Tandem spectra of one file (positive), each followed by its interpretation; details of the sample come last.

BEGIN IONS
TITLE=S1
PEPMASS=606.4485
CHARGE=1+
74.040 28
104.107 82 C5H14NO+
148.862 23
184.073 89 C5H15NO4P+
214.023 100
302.795 26
310.284 23
337.025 25
442.420 34
END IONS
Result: Tentatively the lipid LPC 24:1 (C32H64NO7P, [M+H]+). Estimated probability 0.51. Retention time: 7.7 min. CE 30.

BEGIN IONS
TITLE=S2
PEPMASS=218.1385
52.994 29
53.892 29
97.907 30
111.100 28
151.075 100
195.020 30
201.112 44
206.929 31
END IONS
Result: Best ion formula, uncertain: C10H20NO4+. The spectrum may be mixed. Retention time: 7.7 min. CE 30.

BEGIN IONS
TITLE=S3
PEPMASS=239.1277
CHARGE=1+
73.986 22
89.060 100 C4H9O2+ loss of C9H10O2
105.034 52 C7H5O+ loss of C6H14O3
133.086 34 C6H13O3+ loss of C7H6O
163.075 41
END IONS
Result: Best ion formula, uncertain: C13H19O4+. Estimated probability 0.73. The spectrum may be mixed. Retention time: 7.7 min. CE 30.

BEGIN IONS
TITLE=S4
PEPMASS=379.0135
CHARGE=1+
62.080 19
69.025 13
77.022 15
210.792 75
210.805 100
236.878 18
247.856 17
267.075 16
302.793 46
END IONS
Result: Reads as inorganic or metal-containing ion. Estimated probability 0.65. Retention time: 7.7 min. CE 30.

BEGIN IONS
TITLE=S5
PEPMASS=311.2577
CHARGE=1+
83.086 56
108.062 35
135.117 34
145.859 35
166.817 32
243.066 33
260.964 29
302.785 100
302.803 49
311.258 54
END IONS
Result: Best ion formula, uncertain: C19H35O3+. Some main peaks are unassigned, so the spectrum may be mixed. Retention time: 7.7 min. CE 30.

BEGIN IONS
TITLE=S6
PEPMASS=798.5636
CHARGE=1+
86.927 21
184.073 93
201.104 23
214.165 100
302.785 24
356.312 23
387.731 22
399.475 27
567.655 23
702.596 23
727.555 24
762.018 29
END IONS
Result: Best ion formula, uncertain: C44H81NO9P+. Some main peaks are unassigned, so the spectrum may be mixed. Retention time: 7.7 min. CE 30.

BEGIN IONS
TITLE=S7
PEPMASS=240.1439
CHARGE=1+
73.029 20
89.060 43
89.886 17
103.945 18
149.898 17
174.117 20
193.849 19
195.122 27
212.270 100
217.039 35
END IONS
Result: Best ion formula, uncertain: C9H22NO6+. The call may need more than this one scan. Some main peaks are unassigned, so the spectrum may be mixed. The spectrum may be mixed. Retention time: 7.7 min. CE 30.

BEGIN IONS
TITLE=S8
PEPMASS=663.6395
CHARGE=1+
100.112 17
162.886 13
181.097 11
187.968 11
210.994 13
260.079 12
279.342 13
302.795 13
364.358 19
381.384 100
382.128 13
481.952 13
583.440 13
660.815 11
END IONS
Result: Best ion formula, uncertain: C42H83N2O3+. Another ion of the same compound would help confirm this. Some main peaks are unassigned, so the spectrum may be mixed. Retention time: 7.7 min. CE 30.

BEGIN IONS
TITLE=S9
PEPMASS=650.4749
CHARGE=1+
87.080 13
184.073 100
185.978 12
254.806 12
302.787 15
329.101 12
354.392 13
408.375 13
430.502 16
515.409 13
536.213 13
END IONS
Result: Probably PC 26:0, C34H68NO8P, as [M+H]+. Retention time: 7.8 min. CE 30.

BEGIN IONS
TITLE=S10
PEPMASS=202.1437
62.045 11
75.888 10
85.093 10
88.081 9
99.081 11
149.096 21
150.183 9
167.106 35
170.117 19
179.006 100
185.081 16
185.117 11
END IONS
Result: Best ion formula, uncertain: C10H20NO3+. The call may need more than this one scan. The spectrum may be mixed. Retention time: 7.8 min. CE 30.

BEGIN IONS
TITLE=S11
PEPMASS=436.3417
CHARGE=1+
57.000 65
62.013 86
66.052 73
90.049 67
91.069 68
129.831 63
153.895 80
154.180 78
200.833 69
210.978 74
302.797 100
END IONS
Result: Best ion formula, uncertain: C26H46NO4+. Some main peaks are unassigned, so the spectrum may be mixed. Retention time: 7.8 min. CE 30.

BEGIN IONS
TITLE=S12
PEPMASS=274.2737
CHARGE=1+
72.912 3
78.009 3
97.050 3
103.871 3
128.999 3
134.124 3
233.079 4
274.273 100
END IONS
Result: Best ion formula, uncertain: C16H36NO2+. Retention time: 7.8 min. CE 30.

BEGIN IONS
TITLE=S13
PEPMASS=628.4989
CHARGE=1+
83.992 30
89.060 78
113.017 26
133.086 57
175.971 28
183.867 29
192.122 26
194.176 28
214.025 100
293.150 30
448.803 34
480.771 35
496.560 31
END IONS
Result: Best ion formula, uncertain: C32H70NO10+. Some main peaks are unassigned, so the spectrum may be mixed. Retention time: 7.8 min. CE 30.

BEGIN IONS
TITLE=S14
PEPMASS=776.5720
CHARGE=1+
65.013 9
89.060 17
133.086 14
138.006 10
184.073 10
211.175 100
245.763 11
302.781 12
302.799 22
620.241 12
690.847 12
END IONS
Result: Unassigned. Retention time: 7.8 min. CE 30.

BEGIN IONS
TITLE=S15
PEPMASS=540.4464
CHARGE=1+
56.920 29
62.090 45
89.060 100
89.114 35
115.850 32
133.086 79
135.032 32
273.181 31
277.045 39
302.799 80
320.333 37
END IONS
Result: Best ion formula, uncertain: C28H62NO8+. Some main peaks are unassigned, so the spectrum may be mixed. Retention time: 7.8 min. CE 30.

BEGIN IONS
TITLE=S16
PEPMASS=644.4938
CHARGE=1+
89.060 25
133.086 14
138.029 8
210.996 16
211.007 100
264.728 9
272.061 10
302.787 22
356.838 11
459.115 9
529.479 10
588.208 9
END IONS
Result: Not annotated. Retention time: 7.8 min. CE 30.

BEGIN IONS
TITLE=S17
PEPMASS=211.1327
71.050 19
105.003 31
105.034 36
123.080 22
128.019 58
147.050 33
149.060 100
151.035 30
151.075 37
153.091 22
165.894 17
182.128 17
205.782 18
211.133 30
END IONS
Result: Best ion formula, uncertain: C12H19O3+. Some main peaks are unassigned, so the spectrum may be mixed. The spectrum may be mixed. Retention time: 7.8 min. CE 30.

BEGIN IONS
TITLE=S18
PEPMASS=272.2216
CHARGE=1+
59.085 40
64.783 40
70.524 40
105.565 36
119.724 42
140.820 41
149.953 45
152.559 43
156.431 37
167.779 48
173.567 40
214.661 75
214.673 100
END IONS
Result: Best ion formula, uncertain: C15H30NO3+. Some main peaks are unassigned, so the spectrum may be mixed. The spectrum may be mixed. Retention time: 7.9 min. CE 30.

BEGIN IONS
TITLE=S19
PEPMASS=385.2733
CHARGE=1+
59.933 25
61.990 23
67.055 37 C5H7+
79.055 39 C6H7+
81.070 29 C6H9+
93.070 27 C7H9+
134.015 23
146.147 28
214.194 100
302.795 34
303.037 27
312.831 29
END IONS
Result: Best ion formula, uncertain: C25H37O3+. The call may need more than this one scan. Estimated probability 0.81. Retention time: 7.9 min. CE 30.

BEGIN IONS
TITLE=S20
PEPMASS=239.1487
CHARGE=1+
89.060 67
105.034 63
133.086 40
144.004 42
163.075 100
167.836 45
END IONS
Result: Best ion formula, uncertain: C10H23O6+. Some main peaks are unassigned, so the spectrum may be mixed. The spectrum may be mixed. Retention time: 7.9 min. CE 30.

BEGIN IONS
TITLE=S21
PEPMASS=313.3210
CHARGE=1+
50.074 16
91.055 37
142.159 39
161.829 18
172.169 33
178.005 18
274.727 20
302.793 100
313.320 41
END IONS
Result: Best ion formula, uncertain: C19H41N2O+. The call may need more than this one scan. Retention time: 7.9 min. CE 30.

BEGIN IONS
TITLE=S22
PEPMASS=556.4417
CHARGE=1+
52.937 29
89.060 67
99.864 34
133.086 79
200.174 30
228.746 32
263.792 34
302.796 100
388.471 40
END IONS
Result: Best ion formula, uncertain: C28H62NO9+. Some main peaks are unassigned, so the spectrum may be mixed. Retention time: 8.0 min. CE 30.

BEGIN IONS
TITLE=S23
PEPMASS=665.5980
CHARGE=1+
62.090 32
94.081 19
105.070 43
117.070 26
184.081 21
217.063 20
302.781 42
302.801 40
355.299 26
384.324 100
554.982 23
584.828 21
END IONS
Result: Unassigned. Retention time: 8.0 min. CE 30.

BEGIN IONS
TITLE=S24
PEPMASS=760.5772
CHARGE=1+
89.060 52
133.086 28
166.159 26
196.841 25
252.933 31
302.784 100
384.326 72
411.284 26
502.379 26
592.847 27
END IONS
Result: Best ion formula, uncertain: C38H82NO13+. The spectrum may be mixed. Retention time: 8.0 min. CE 30.

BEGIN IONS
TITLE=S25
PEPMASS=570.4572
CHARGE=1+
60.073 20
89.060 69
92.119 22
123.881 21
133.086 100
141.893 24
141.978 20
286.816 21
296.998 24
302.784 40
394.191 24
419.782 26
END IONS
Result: Not annotated. Retention time: 8.1 min. CE 30.

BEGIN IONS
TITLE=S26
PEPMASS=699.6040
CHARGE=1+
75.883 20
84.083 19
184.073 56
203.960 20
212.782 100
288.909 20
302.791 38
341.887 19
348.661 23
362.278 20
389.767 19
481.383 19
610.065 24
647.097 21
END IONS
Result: Reads as inorganic or metal-containing ion. Estimated probability 0.65. Retention time: 8.1 min. CE 30.

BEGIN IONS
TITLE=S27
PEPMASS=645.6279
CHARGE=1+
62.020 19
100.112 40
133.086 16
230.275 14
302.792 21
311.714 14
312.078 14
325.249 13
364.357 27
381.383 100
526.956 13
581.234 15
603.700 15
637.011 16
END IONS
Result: Best ion formula, uncertain: C42H81N2O2+. Some main peaks are unassigned, so the spectrum may be mixed. Retention time: 8.1 min. CE 30.

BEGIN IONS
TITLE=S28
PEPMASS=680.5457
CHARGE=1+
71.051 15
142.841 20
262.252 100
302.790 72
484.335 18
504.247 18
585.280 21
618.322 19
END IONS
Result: Best ion formula, uncertain: C40H74NO7+. Some main peaks are unassigned, so the spectrum may be mixed. Retention time: 8.1 min. CE 30.

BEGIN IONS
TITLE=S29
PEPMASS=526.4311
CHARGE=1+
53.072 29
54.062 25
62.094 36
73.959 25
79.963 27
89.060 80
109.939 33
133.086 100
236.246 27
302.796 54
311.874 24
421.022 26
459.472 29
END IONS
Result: Unassigned. Retention time: 8.1 min. CE 30.

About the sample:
MS platform: Thermo Q Exactive HF-X Orbitrap
Method: data-dependent MS2, positive mode
Run type: pooled QC
Sample: material: Hep3B Cells; chromatography: Reversed phase; Thermo Accucore C30 (150 x 2.1mm,2.6um)
Data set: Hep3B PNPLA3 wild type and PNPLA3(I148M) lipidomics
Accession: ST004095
